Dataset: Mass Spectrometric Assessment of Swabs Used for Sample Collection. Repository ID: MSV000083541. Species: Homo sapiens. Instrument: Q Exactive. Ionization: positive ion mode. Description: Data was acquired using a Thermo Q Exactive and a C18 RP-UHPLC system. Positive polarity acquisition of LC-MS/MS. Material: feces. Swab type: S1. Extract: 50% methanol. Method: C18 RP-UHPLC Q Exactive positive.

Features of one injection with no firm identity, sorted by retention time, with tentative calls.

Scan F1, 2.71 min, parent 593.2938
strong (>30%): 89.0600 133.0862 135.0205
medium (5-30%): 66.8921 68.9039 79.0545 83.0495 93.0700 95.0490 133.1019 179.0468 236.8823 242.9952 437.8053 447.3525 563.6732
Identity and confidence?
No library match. Candidate ion formulas, none certain: C29H46NaO11+ 0.54. Top candidate: [M+Na]+ of C29H46O11. Assuming C29H46NaO11+: main product ions: 179.0468 C11H8NaO+, 95.0490 C6H7O+, 93.0700 C7H9+, 89.0600 C4H9O2+, 83.0495 C5H7O+, 79.0545 C6H7+.

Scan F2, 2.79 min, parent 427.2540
strong (>30%): 87.0442 [C4H7O2+] 89.0599 [C4H9O2+] 133.0860
medium (5-30%): 59.0496 [C3H7O+] 70.0655 84.0447 86.0966 99.0440 [C5H7O2+] 101.0598 [C5H9O2+] 103.0754 [C5H11O2+] 131.0704 [C6H11O3+] 145.0493 [C6H9O4+] 175.0967 [C8H15O4+] 177.1124 215.1395
weak (<5%): 72.0813 73.0287 73.0652 102.0550 128.0708 129.0548
Annotation?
Likely formula C19H38O10 ([M+H]+, ion C19H39O10+).
Candidates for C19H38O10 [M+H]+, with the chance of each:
- COCCOCCOCCOCCOCCOCCOCCOCCC(=O)OC, p=0.30
- CCOC(=O)CCOCCOCCOCCOCCOCCOCCOCCO, p=0.03
- none of these, p=0.67

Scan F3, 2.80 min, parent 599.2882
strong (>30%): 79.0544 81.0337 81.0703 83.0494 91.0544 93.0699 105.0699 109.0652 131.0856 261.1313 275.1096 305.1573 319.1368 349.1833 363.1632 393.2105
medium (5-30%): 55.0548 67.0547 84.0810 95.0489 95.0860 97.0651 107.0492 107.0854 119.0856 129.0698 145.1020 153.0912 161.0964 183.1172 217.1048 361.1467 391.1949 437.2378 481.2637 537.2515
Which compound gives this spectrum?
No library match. No confident formula. Mass differences fit C6H10O5 to 437.2378. Fragments with one fitting formula: 145.1020 C11H13+, 131.0856 C10H11+, 129.0698 C10H9+, 119.0856 C9H11+, 109.0652 C7H9O+, 107.0854 C8H11+, 107.0492 C7H7O+, 105.0699 C8H9+, 97.0651 C6H9O+, 95.0860 C7H11+, 95.0489 C6H7O+, 93.0699 C7H9+, 91.0544 C7H7+, 84.0810 C5H10N+, 83.0494 C5H7O+, 81.0703 C6H9+, 81.0337 C5H5O+, 79.0544 C6H7+, 67.0547 C5H7+, 55.0548 C4H7+. Possible markers: 91.0544 (benzyl or tropylium), 84.0810 (lysine or pipecolate immonium).

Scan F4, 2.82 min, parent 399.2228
strong (>30%): 73.0288 [C3H5O2+] 89.0599 [C4H9O2+] 117.0548 [C5H9O3+] 133.0861
medium (5-30%): 59.0497 [C3H7O+] 87.0442 [C4H7O2+] 90.0631 177.1125
weak (<5%): 73.0652 [C4H9O+] 88.0476 103.0390 107.0705 115.0753 117.0912 131.0707 134.0892 161.0815
What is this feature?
Tentatively COC(=O)COCCOCCOCCOCCOCCOCCOCCO (C17H34O10, [M+H]+). Class: Carboxylic acids and derivatives.
Candidates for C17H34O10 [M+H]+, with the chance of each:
- COC(=O)COCCOCCOCCOCCOCCOCCOCCO, p=0.57
- O=C(O)CCOCCOCCOCCOCCOCCOCCOCCO, p=0.05
- none of these, p=0.38

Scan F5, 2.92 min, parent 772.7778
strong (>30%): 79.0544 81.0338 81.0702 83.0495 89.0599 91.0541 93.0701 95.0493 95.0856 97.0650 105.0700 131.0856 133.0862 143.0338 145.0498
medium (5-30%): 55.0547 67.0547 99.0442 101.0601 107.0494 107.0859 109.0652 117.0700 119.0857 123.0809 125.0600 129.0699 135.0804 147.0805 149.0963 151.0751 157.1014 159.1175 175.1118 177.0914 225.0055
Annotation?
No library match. No confident formula. Fragments with one fitting formula: 159.1175 C12H15+, 157.1014 C12H13+, 149.0963 C10H13O+, 145.0498 C6H9O4+, 135.0804 C9H11O+, 131.0856 C10H11+, 129.0699 C10H9+, 125.0600 C7H9O2+, 123.0809 C8H11O+, 119.0857 C9H11+, 117.0700 C9H9+, 109.0652 C7H9O+, 107.0859 C8H11+, 107.0494 C7H7O+, 105.0700 C8H9+, 101.0601 C5H9O2+, 99.0442 C5H7O2+, 97.0650 C6H9O+, 95.0856 C7H11+, 95.0493 C6H7O+, 93.0701 C7H9+, 91.0541 C7H7+, 89.0599 C4H9O2+, 83.0495 C5H7O+, 81.0702 C6H9+, 81.0338 C5H5O+, 79.0544 C6H7+, 67.0547 C5H7+, 55.0547 C4H7+. Possible markers: 91.0541 (benzyl or tropylium), 89.0599 (polyethylene glycol unit).

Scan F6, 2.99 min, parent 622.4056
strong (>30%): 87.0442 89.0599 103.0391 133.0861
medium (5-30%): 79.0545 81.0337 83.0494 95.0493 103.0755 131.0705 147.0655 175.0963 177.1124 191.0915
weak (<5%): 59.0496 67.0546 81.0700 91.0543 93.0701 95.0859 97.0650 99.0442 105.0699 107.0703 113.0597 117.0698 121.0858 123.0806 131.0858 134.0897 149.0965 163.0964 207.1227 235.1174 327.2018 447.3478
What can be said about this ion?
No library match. No confident formula. Fragments with one fitting formula: 147.0655 C6H11O4+, 131.0705 C6H11O3+, 103.0755 C5H11O2+, 103.0391 C4H7O3+, 95.0493 C6H7O+, 89.0599 C4H9O2+, 87.0442 C4H7O2+, 83.0494 C5H7O+, 81.0337 C5H5O+, 79.0545 C6H7+. Possible markers: 89.0599 (polyethylene glycol unit).

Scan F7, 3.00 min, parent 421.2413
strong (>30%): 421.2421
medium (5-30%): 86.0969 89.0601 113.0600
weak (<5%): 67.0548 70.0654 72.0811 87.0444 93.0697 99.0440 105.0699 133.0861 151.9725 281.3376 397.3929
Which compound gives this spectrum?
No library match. No confident formula. Fragments with one fitting formula: 113.0600 C6H9O2+, 105.0699 C8H9+, 99.0440 C5H7O2+, 93.0697 C7H9+, 89.0601 C4H9O2+, 87.0444 C4H7O2+, 86.0969 C5H12N+, 72.0811 C4H10N+, 70.0654 C4H8N+, 67.0548 C5H7+. Possible markers: 89.0601 (polyethylene glycol unit), 86.0969 (leucine or isoleucine immonium), 70.0654 (proline immonium).

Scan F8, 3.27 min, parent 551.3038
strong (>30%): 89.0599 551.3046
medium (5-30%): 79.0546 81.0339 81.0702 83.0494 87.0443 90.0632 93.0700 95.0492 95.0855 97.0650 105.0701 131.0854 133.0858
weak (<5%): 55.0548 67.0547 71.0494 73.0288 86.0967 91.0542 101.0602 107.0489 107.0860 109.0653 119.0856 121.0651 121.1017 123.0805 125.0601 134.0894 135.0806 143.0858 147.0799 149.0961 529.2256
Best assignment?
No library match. No confident formula. Fragments with one fitting formula: 149.0961 C10H13O+, 143.0858 C11H11+, 135.0806 C9H11O+, 131.0854 C10H11+, 125.0601 C7H9O2+, 123.0805 C8H11O+, 121.1017 C9H13+, 121.0651 C8H9O+, 119.0856 C9H11+, 109.0653 C7H9O+, 107.0860 C8H11+, 105.0701 C8H9+, 101.0602 C5H9O2+, 97.0650 C6H9O+, 95.0855 C7H11+, 95.0492 C6H7O+, 93.0700 C7H9+, 91.0542 C7H7+, 89.0599 C4H9O2+, 87.0443 C4H7O2+, 86.0967 C5H12N+, 83.0494 C5H7O+, 81.0702 C6H9+, 81.0339 C5H5O+, 79.0546 C6H7+, 73.0288 C3H5O2+, 71.0494 C4H7O+, 67.0547 C5H7+, 55.0548 C4H7+. Possible markers: 89.0599 (polyethylene glycol unit).
